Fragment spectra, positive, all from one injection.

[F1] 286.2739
268.2634   100 (C17H34NO+)
286.2743   26 (C17H36NO2+ (precursor))
100.0757   14 (C5H10NO+)
86.0602   7 (C4H8NO+)
Best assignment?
Likely formula C17H35NO2 ([M+H]+, ion C17H36NO2+). Observed at 291 s.

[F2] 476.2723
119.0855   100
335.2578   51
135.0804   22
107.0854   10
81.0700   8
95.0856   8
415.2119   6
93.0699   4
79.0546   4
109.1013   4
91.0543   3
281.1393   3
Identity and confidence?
By mass alone: 135.0804 C9H11O+, 119.0855 C9H11+, 107.0854 C8H11+, 95.0856 C7H11+, 81.0700 C6H9+. Formula: undetermined. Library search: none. Observed at 289 s.

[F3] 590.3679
481.2950   100 (C30H41O5+)
499.3058   43 (C30H43O6+)
463.2850   31 (C30H39O4+)
111.0806   30 (C7H11O+)
165.0908   20 (C10H13O2+)
189.1273   17 (C13H17O+)
369.2059   15 (C23H29O4+)
139.0754   15 (C8H11O2+)
95.0490   14 (C6H7O+)
387.2186   13 (C23H31O5+)
97.0649   12 (C6H9O+)
123.0807   12 (C8H11O+)
147.1168   10 (C11H15+)
145.1013   10 (C11H13+)
241.1588   10 (C17H21O+)
421.2746   9
159.1169   9 (C12H15+)
283.1693   9 (C19H23O2+)
187.1120   9 (C13H15O+)
590.3679   9 (C33H52NO8+ (precursor))
135.0806   9 (C9H11O+)
161.0962   8 (C11H13O+)
183.1170   8 (C14H15+)
175.1119   8 (C12H15O+)
325.2170   8 (C22H29O2+)
137.0961   8 (C9H13O+)
107.0857   8 (C8H11+)
445.2742   7 (C30H37O3+)
Annotation?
[M+NH4]+ of C33H48O8; best candidate, uncertain: CCC(=O)OC(C)(C)C=CC(=O)C(C)(O)C1C(O)CC2(C)C3CC=C4C(CC(O)C(=O)C4(C)C)C3(C)C(=O)CC12C. Class: Steroids and steroid derivatives. Observed at 265 s.
Structure candidates for C33H48O8 [M+NH4]+, most likely first: CCC(=O)OC(C)(C)C=CC(=O)C(C)(O)C1C(O)CC2(C)C3CC=C4C(CC(O)C(=O)C4(C)C)C3(C)C(=O)CC12C, p=62% | something else, p=38%

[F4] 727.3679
667.3461   100 (C36H52NaO10+)
727.3677   79 (C38H56NaO12+ (precursor))
351.1409   39 (C16H24NaO7+)
367.3413   5
231.1826   5
Annotation?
Likely formula C38H56O12 ([M+Na]+, ion C38H56NaO12+). Observed at 276 s.
Structure candidates for C38H56O12 [M+Na]+, most likely first: CC(=O)OC1CC23CC24CCC(OC2OC(CO)C(O)C(O)C2O)C(C)(C)C4CC=C3C2(C)CC3(O)OC(C(=O)C4OC4(C)C)C(C)C3C12C, p=35% | CC(=O)OC1CC23CC24CCC(OC2OC(C(O)CO)C(O)C2O)C(C)(C)C4CC=C3C2(C)C1(C)CC1C(C)C(C(=O)C3OC3(C)C)OC12O, p=4% | something else, p=61%

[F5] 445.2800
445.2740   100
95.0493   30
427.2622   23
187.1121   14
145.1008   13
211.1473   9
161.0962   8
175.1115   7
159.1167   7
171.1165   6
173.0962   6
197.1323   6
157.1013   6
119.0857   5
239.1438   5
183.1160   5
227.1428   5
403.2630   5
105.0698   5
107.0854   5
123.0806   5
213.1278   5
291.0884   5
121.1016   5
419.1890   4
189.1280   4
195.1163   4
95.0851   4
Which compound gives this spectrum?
By mass alone: 171.1165 C13H15+, 159.1167 C12H15+, 157.1013 C12H13+, 145.1008 C11H13+, 123.0806 C8H11O+, 121.1016 C9H13+, 119.0857 C9H11+, 107.0854 C8H11+, 105.0698 C8H9+, 95.0851 C7H11+, 95.0493 C6H7O+. Formula: undetermined. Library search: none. Observed at 266 s.

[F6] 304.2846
304.2840   100 (C17H38NO3+ (precursor))
122.0812   24 (C4H12NO3+)
88.0759   12 (C4H10NO+)
256.2635   10 (C16H34NO+)
118.0860   5 (C5H12NO2+)
85.1011   5 (C6H13+)
86.0600   2 (C4H8NO+)
86.0191   1
What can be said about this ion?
Tentatively N,N-bis(2-hydroxyethyl)tridecan-1-amine oxide, CCCCCCCCCCCCC[N+]([O-])(CCO)CCO or a related isomer (C17H37NO3, [M+H]+). Observed at 274 s.
Structure candidates for C17H37NO3 [M+H]+, most likely first: N,N-bis(2-hydroxyethyl)tridecan-1-amine oxide, CCCCCCCCCCCCC[N+]([O-])(CCO)CCO, p=65% | something else, p=35%

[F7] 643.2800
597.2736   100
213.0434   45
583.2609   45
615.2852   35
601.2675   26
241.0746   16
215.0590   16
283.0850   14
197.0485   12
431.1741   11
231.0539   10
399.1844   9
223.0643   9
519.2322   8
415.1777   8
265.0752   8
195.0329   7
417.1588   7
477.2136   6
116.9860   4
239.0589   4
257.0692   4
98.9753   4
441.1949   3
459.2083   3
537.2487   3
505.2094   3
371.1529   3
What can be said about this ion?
Losses from the precursor: CO to 615.2852, C2H2O to 601.2675, CH2O2 to 597.2736. Candidate ion formulas, none certain: C32H43N4O8S+ (100% of fragment height). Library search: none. Observed at 266 s.

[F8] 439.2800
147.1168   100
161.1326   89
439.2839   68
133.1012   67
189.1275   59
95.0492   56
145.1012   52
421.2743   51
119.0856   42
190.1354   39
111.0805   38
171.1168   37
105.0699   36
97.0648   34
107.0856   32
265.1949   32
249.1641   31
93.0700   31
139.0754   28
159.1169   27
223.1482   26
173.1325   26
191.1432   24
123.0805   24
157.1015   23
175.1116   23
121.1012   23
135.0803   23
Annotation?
By mass alone: 173.1325 C13H17+, 171.1168 C13H15+, 161.1326 C12H17+, 159.1169 C12H15+, 157.1015 C12H13+, 147.1168 C11H15+, 145.1012 C11H13+, 135.0803 C9H11O+, 133.1012 C10H13+, 123.0805 C8H11O+, 121.1012 C9H13+, 119.0856 C9H11+, 111.0805 C7H11O+, 107.0856 C8H11+, 105.0699 C8H9+, 97.0648 C6H9O+, 95.0492 C6H7O+, 93.0700 C7H9+. Candidate ion formulas, none certain: C23H39N2O6+ (90% of fragment height). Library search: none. Observed at 265 s.

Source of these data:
Species: Cucumis melo
Acquired on: Q Exactive
Study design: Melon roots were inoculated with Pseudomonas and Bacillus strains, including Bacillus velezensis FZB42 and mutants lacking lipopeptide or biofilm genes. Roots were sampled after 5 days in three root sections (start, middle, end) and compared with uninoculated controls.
Sample: time: 5 days; material: root, start section
Project: bacterized roots
Keywords: Bacterized melon roots
